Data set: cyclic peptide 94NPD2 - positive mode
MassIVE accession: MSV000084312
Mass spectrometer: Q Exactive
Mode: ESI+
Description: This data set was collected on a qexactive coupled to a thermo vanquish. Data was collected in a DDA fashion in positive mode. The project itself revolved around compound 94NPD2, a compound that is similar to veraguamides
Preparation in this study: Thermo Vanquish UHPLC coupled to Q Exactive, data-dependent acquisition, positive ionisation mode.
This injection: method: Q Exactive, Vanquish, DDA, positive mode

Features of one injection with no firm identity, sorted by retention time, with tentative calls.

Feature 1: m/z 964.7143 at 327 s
57.0340 9 C3H5O+
59.0496 100 C3H7O+
60.0530 3
87.0442 2
99.0805 3
101.0962 2
115.0754 7 C6H11O2+
117.0911 37 C6H13O2+
118.0943 3
175.1330 13 C9H19O3+
176.1366 1
233.1748 4 C12H25O4+
447.3475 3
448.3513 1
What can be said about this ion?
Likely CC(O)COC(C)COC(C)COC(C)COC(C)COC(C)COC(C)COC(C)COC(C)COC(C)COC(C)COC(C)COC(C)COC(C)COC(C)COC(C)CO (C48H98O17, [M+NH4]+). Likely class: Organooxygen compounds. (p = 0.74).
Structure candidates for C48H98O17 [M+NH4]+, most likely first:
- 74% CC(O)COC(C)COC(C)COC(C)COC(C)COC(C)COC(C)COC(C)COC(C)COC(C)COC(C)COC(C)COC(C)COC(C)COC(C)COC(C)CO
- 26% other

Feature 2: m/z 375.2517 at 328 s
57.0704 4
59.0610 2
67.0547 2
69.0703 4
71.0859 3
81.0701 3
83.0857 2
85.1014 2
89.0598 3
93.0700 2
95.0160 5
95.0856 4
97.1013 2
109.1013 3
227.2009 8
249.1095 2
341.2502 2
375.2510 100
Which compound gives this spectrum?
Fragments with one fitting formula: 109.1013 C8H13+, 97.1013 C7H13+, 95.0856 C7H11+, 93.0700 C7H9+, 89.0598 C4H9O2+, 85.1014 C6H13+, 83.0857 C6H11+, 81.0701 C6H9+, 71.0859 C5H11+, 69.0703 C5H9+, 67.0547 C5H7+, 59.0610 C2H7N2+, 57.0704 C4H9+. Commonly read as 89.0598 (polyethylene glycol unit), though other structures fit.

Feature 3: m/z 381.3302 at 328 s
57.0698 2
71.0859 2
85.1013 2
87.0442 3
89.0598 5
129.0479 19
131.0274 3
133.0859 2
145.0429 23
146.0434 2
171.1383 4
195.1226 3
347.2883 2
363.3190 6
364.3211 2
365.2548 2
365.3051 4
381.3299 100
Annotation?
Precursor loses H2O to 363.3190. Fragments with one fitting formula: 89.0598 C4H9O2+, 87.0442 C4H7O2+, 85.1013 C6H13+, 71.0859 C5H11+, 57.0698 C4H9+. Commonly read as 89.0598 (polyethylene glycol unit), though other structures fit.

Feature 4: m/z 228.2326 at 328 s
57.0704 6 C4H9+
69.0703 4 C5H9+
71.0859 4 C5H11+
74.0603 1 C3H8NO+
81.0702 2 C6H9+
83.0857 3 C6H11+
85.1013 2 C6H13+
88.0758 7 C4H10NO+
95.0856 3 C7H11+
97.1013 2 C7H13+
100.1122 6 C6H14N+
101.1155 2
102.0914 4 C5H12NO+
109.1012 2 C8H13+
116.1072 2 C6H14NO+
163.9644 2
211.1263 2
228.2324 100 precursor
Identity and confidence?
Likely Tetradecanamide, CCCCCCCCCCCCCC(N)=O or a close isomer (C14H29NO, [M+H]+). (p = 0.77).
Structure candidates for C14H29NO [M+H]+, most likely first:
- 77% Tetradecanamide, CCCCCCCCCCCCCC(N)=O
- 23% other

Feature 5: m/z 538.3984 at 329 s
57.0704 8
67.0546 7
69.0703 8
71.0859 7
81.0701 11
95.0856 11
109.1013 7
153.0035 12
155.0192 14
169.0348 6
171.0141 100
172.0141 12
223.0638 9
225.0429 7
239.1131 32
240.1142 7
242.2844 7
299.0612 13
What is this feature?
Fragments with one fitting formula: 109.1013 C8H13+, 95.0856 C7H11+, 81.0701 C6H9+, 71.0859 C5H11+, 69.0703 C5H9+, 67.0546 C5H7+, 57.0704 C4H9+.

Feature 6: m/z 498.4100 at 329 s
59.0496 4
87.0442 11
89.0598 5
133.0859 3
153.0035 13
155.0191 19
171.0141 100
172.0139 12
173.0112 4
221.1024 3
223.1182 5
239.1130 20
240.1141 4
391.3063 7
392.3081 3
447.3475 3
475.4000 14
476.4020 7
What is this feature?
Fragments with one fitting formula: 89.0598 C4H9O2+, 87.0442 C4H7O2+.

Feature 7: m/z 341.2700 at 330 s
55.0548 3 C4H7+
57.0704 4 C4H9+
67.0547 7 C5H7+
69.0703 5 C5H9+
81.0701 11 C6H9+
83.0857 5 C6H11+
95.0160 16
95.0856 13 C7H11+
97.1012 4 C7H13+
105.0335 3 C7H5O+
109.1013 7 C8H13+
123.1169 3 C9H15+
157.0134 3
163.0755 4 C10H11O2+
301.0751 4
323.2396 5
325.2552 6
341.2669 100 precursor
Identity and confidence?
Best ion formula, uncertain: C20H37O4+. This spectrum alone may not be enough to confirm it. (p = 0.53)

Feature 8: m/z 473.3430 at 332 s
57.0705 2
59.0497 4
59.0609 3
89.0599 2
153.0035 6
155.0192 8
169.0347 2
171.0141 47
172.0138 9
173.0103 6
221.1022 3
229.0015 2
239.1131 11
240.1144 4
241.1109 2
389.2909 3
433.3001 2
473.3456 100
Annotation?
Best ion formula, uncertain: C24H50NaO7+. This ion alone may not settle the call.
